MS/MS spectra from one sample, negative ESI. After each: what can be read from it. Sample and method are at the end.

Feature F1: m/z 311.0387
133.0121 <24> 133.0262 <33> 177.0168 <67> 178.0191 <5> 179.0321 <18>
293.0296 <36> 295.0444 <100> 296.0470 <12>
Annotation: Ion C13H11O9-, likely [M-H]- of C13H12O9; structure open.

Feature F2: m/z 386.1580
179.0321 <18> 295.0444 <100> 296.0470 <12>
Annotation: Tentative formulas, best first: C21H24NO6-, score 0.09.

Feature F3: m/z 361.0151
96.8594 <100> 133.0267 <100>(C6H6NaO2-) 177.0163 <91>
Annotation: Best ion formula, uncertain: C14H10NaO10-. Another ion of the same compound would help confirm this. Confidence 0.56. CE 30.

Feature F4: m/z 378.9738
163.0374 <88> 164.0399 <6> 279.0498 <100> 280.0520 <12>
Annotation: Likely inorganic or metal-containing ion. A better scan would help confirm this. Confidence 0.77.

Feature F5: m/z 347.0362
119.0471 <19>(C6H8NaO-) 163.0367 <100>(C7H8NaO3-)
Annotation: Best ion formula, uncertain: C14H12NaO9-. Another ion of the same compound would help confirm this. Confidence 0.63. CE 30.

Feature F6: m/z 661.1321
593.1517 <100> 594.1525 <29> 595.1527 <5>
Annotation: Best ion formula, uncertain: C28H30NaO17-. Another ion of the same compound would help confirm this.

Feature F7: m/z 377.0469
193.0480 <22>(C10H9O4-) 309.0605 <100> 310.0630 <15>
Annotation: Best ion formula, uncertain: C17H13O10-. Confidence 0.63.

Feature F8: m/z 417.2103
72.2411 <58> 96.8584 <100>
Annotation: Best ion formula, uncertain: C20H33O9-. Another ion of the same compound would help confirm this. Much of the strong signal is not assigned to this ion. CE 30.

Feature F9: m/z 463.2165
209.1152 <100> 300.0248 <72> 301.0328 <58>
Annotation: Best ion formula, uncertain: C21H35O11-. CE 30.

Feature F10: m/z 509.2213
463.2165 <51>(C21H35O11- (loss of CH2O2)) 464.2196 <10> 509.2213 <100>(C22H37O13- precursor)
Annotation: Best ion formula, uncertain: C22H37O13-. Another ion of the same compound would help confirm this. Confidence 0.82.

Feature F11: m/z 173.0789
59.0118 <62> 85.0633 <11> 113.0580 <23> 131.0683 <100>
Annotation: Precursor loses C2H2O to 131.0683, C2H4O2 to 113.0580. CE 30.

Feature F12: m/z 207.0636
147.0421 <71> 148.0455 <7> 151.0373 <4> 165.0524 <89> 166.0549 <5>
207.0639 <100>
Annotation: Precursor loses C2H2O to 165.0524, C2H4O2 to 147.0421.

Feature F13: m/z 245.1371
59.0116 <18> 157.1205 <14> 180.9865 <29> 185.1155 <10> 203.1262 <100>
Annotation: Precursor loses C2H2O to 203.1262, C2H4O2 to 185.1155. Tentative formulas, best first: C12H21O5-, score 0.17. CE 30.

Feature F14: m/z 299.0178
199.0367 <11>(C12H7O3- (loss of C3O4)) 271.0224 <56> 299.0174 <100>(C15H7O7- precursor)
Annotation: Likely Demethylwedelolactone, O=c1oc2cc(O)cc(O)c2c2oc3cc(O)c(O)cc3c12 (C15H8O7, [M-H]-). A better scan would help confirm this. Confidence 0.76. CE 30.
Chance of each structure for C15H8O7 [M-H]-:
- 0.76 Demethylwedelolactone, O=c1oc2cc(O)cc(O)c2c2oc3cc(O)c(O)cc3c12
- 0.04 Isodemethylwedelolactone, O=c1oc2c(O)cc(O)cc2c2oc3cc(O)c(O)cc3c12
- 0.20 not listed

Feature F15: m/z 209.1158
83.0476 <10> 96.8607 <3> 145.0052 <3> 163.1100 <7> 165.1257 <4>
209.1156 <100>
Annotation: Composition C12H17O3-; not identified further. CE 30.

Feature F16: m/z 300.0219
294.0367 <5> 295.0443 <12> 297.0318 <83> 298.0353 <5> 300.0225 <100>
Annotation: Composition C15H7O7-; not identified further. The selected precursor is its M+1 isotope peak.

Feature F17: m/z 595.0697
295.0442 <7>(C13H11O8-) 296.0238 <7> 297.0313 <90> 298.0339 <6> 299.0181 <100>
300.0218 <13> 331.0235 <10> 595.0703 <29>(C28H19O15- precursor)
Annotation: Best ion formula, uncertain: C28H19O15-. Confidence 0.72.

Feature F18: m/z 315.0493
151.0004 <9> 300.0257 <67>(C15H8O7-•) 315.0490 <100>(C16H11O7- precursor)
Annotation: [M-H]- of C16H12O7; probably Isorhamnetin, COc1cc(-c2oc3cc(O)cc(O)c3c(=O)c2O)ccc1O or a near isomer. Class: Flavonoids. Confidence 0.79. CE 30.
Chance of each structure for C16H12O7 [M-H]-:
- 0.36 Isorhamnetin, COc1cc(-c2oc3cc(O)cc(O)c3c(=O)c2O)ccc1O
- 0.14 Tamarixetin, COc1ccc(-c2oc3cc(O)cc(O)c3c(=O)c2O)cc1O
- 0.03 3-O-methylquercetin, COc1c(-c2ccc(O)c(O)c2)oc2cc(O)cc(O)c2c1=O
- 0.47 not listed
